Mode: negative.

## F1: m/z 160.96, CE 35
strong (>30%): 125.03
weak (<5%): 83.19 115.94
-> Tentative composition C6H3Cl2O-. Possibly formed in the source. RT = 3276 s

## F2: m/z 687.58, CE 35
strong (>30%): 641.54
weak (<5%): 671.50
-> Likely inorganic or metal-containing ion. This scan alone may not settle the call. (p = 0.78). RT = 3282 s

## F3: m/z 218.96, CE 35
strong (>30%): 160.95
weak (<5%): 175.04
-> Tentative composition C8H5Cl2O3-. RT = 3277 s

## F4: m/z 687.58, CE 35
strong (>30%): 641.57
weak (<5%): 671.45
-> Likely inorganic or metal-containing ion. This scan alone may not settle the call. (p = 0.78). RT = 3292 s

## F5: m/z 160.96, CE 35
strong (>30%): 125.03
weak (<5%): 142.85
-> Tentative composition C6H3Cl2O-. Possibly formed in the source. RT = 3284 s

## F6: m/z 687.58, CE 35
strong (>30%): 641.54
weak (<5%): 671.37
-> Likely inorganic or metal-containing ion. This scan alone may not settle the call. (p = 0.78). RT = 3286 s

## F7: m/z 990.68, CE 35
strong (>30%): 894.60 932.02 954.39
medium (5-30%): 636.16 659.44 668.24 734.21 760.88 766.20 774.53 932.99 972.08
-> Tentative composition C56H97NO11P-. This scan alone may not settle the call. RT = 3274 s

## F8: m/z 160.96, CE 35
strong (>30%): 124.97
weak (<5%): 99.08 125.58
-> The ion is C6H3Cl2O-. Possibly formed in the source. RT = 3287 s

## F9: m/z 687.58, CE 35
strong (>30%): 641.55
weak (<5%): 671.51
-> Likely inorganic or metal-containing ion. This scan alone may not settle the call. (p = 0.78). RT = 3278 s

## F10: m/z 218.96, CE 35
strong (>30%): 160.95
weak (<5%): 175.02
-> Tentative composition C8H5Cl2O3-. RT = 3276 s

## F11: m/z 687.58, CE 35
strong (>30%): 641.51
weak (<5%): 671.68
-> Likely inorganic or metal-containing ion. This scan alone may not settle the call. (p = 0.78). RT = 3287 s

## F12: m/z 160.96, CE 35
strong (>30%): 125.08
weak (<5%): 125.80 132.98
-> Tentative composition C6H3Cl2O-. Possibly formed in the source. RT = 3280 s

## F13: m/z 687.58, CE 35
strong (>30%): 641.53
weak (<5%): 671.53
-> Likely inorganic or metal-containing ion. This scan alone may not settle the call. (p = 0.78). RT = 3276 s

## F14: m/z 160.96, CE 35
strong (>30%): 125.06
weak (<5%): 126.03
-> Tentative composition C6H3Cl2O-. Possibly formed in the source. RT = 3274 s

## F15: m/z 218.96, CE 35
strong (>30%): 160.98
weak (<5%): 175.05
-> Tentative composition C8H5Cl2O3-. RT = 3286 s

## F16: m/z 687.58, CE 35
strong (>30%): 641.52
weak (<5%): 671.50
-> Likely inorganic or metal-containing ion. This scan alone may not settle the call. (p = 0.78). RT = 3289 s

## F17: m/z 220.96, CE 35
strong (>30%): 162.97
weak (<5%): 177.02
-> Tentative composition C8H5Cl2O3-. The selected precursor is its M+2 isotope peak. RT = 3279 s

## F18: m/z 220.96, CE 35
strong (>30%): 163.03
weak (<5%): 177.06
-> Tentative composition C8H5Cl2O3-. The selected precursor is its M+2 isotope peak. RT = 3286 s

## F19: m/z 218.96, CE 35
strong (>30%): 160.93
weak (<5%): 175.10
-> The ion is C8H5Cl2O3-. This scan alone may not settle the call. RT = 3283 s

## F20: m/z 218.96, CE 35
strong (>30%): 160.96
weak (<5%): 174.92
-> The ion is C8H5Cl2O3-. This scan alone may not settle the call. RT = 3281 s

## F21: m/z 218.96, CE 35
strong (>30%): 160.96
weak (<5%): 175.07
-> The ion is C8H5Cl2O3-. This scan alone may not settle the call. RT = 3279 s

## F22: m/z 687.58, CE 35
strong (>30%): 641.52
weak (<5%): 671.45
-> Likely inorganic or metal-containing ion. This scan alone may not settle the call. (p = 0.78). RT = 3291 s

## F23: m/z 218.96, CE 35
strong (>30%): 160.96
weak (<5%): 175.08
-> The ion is C8H5Cl2O3-. This scan alone may not settle the call. RT = 3290 s

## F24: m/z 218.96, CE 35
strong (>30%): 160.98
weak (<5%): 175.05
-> Tentative composition C8H5Cl2O3-. RT = 3292 s

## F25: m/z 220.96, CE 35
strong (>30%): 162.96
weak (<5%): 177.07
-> The ion is C8H5Cl2O3-. The selected precursor is its M+2 isotope peak. RT = 3275 s

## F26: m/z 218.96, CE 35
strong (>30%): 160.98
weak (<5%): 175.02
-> Tentative composition C8H5Cl2O3-. This scan alone may not settle the call. RT = 3274 s

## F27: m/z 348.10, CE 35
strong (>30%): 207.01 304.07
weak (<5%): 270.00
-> [M-H]- of C16H19N3O4S; a weak lead is Ampicillin, CC1(C)SC2C(NC(=O)C(N)c3ccccc3)C(=O)N2C1C(=O)O or something close to it. This scan alone may not settle the call. (p = 0.56). RT = 3293 s.
Structure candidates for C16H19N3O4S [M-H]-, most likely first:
- Ampicillin, CC1(C)SC2C(NC(=O)C(N)c3ccccc3)C(=O)N2C1C(=O)O: 0.56
- CC1(C)SC2CN(NC(=O)Cc3ccccc3)C(=O)N2C1C(=O)O: 0.03
- CC1(C(=O)O)CSC2C(NC(=O)C(N)c3ccccc3)C(=O)N2C1: 0.03
- not listed: 0.38

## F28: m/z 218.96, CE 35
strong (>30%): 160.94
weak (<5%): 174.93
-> Tentative composition C8H5Cl2O3-. This scan alone may not settle the call. RT = 3285 s

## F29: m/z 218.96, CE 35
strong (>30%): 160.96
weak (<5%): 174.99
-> Likely 2,4-Dichlorophenoxyacetic acid, O=C(O)COc1ccc(Cl)cc1Cl (C8H6Cl2O3, [M-H]-). Class: Benzene and substituted derivatives. (p = 0.79). RT = 3288 s.
Structure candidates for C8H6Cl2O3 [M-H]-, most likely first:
- 2,4-Dichlorophenoxyacetic acid, O=C(O)COc1ccc(Cl)cc1Cl: 0.79
- 3,4-dichlorophenoxyacetic acid, O=C(O)COc1ccc(Cl)c(Cl)c1: 0.03
- not listed: 0.18

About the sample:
Listed for the study as a whole: Jatropha curcas, blank sample
Instrument: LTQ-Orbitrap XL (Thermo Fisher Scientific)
Sample metadata: tissue: fruit; organism: Jatropha curcas; dev stage: stage 1 (female flower-buds); isolate: KDRI2022_SE15_JC0001
Dataset: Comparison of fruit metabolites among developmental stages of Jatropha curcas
